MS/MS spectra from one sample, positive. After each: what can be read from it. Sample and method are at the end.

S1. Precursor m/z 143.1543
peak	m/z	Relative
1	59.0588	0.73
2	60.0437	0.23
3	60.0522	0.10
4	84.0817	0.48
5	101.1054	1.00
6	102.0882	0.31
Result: Precursor loses C3H9N to 84.0817. Fragments with one fitting formula: 84.0817 C5H10N+. RT = 5 s

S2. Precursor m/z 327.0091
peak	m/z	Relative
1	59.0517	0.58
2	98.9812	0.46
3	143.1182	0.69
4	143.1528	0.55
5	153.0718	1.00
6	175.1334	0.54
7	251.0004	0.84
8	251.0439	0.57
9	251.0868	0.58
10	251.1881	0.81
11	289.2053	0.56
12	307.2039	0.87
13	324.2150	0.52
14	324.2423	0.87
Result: Tentative composition C9H19Cl3O4P+. This spectrum alone may not be enough to confirm it. Some main peaks are unassigned, so the spectrum may be mixed. RT = 5 s

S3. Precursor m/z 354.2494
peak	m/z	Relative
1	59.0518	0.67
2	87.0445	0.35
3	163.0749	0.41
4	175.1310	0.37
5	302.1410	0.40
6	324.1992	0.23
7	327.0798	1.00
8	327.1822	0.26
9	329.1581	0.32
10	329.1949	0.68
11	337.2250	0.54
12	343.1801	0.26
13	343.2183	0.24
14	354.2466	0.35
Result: The ion is C16H36NO7+. A better scan would help confirm this. Some main peaks are unassigned, so the spectrum may be mixed. RT = 6 s

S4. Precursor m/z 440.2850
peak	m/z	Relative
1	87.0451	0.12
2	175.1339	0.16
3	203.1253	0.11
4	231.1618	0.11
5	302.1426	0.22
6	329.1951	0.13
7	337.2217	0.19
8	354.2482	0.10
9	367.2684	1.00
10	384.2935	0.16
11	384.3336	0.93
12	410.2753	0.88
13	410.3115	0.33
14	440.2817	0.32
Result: Precursor loses CH2O to 410.2753. Fragments with one fitting formula: 87.0451 C4H7O2+. RT = 7 s

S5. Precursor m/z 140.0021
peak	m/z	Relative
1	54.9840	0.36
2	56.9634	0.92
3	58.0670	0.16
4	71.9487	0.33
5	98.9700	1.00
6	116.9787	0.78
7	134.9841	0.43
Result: Likely inorganic or metal-containing ion. RT = 7 s

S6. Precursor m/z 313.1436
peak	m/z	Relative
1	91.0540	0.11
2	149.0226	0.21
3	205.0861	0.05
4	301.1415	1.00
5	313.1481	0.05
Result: Likely Benzyl butyl phthalate, CCCCOC(=O)c1ccccc1C(=O)OCc1ccccc1 or a close isomer (C19H20O4, [M+H]+). RT = 9 s.
Annotated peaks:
  91.0540 C7H7+
  149.0226 C8H5O3+
  205.0861 C12H13O3+
Candidates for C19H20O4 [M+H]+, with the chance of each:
  Benzyl butyl phthalate, CCCCOC(=O)c1ccccc1C(=O)OCc1ccccc1: 0.43
  none of these: 0.57

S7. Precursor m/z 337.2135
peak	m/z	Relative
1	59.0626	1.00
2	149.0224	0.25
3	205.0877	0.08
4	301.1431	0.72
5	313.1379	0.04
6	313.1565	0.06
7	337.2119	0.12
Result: Likely metal adduct ion. RT = 9 s

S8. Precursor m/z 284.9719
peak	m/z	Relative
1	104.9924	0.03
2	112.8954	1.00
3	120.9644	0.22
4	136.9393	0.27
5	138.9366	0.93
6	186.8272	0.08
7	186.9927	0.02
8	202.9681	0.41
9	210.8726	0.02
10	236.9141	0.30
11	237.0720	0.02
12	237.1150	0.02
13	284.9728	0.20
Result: Likely inorganic or metal-containing ion. RT = 23 s

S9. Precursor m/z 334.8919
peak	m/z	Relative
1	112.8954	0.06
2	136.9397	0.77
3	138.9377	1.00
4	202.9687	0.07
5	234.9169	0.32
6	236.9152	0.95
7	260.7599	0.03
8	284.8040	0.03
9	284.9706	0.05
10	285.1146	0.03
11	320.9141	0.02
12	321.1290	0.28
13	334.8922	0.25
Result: Likely inorganic or metal-containing ion. RT = 24 s

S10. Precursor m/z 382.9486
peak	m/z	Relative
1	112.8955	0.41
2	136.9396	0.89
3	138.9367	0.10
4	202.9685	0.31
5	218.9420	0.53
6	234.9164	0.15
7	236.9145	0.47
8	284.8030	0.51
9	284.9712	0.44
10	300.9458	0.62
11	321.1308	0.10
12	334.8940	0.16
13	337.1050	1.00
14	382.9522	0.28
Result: Likely inorganic or metal-containing ion. A better scan would help confirm this. RT = 24 s

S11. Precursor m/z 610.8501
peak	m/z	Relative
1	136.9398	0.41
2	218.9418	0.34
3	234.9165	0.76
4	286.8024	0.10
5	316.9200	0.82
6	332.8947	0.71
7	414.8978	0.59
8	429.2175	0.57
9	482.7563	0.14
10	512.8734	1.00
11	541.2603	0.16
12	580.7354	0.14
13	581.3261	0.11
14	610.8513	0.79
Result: Likely inorganic or metal-containing ion. RT = 24 s

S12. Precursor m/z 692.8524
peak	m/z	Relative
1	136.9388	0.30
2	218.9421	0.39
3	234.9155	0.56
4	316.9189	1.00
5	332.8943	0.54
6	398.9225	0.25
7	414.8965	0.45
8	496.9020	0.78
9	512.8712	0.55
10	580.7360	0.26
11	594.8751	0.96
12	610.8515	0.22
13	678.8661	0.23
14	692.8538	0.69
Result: Likely inorganic or metal-containing ion. RT = 25 s

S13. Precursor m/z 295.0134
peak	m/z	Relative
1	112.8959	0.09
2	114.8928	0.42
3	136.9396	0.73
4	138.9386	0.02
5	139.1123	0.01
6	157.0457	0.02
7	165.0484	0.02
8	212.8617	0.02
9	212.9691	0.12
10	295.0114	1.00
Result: Likely inorganic or metal-containing ion. RT = 26 s

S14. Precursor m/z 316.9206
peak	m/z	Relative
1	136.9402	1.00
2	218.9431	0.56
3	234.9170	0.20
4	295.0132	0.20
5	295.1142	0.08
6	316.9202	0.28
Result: Probably not a sample metabolite as such: salt cluster ion, C4H9O8PNaK2+. RT = 26 s

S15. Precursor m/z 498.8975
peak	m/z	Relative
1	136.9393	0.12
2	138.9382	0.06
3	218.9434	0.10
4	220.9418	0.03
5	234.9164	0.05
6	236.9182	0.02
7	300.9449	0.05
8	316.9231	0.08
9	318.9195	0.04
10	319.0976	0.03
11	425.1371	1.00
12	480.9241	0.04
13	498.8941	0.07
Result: Likely inorganic or metal-containing ion. A better scan would help confirm this. RT = 27 s

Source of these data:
Method: QTOF positive mode
Run type: pooled QC
Dataset: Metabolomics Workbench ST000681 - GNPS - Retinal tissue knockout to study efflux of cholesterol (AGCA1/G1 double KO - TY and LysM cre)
Keywords: Metabolomics Workbench, ST000681, MS analysis
Repository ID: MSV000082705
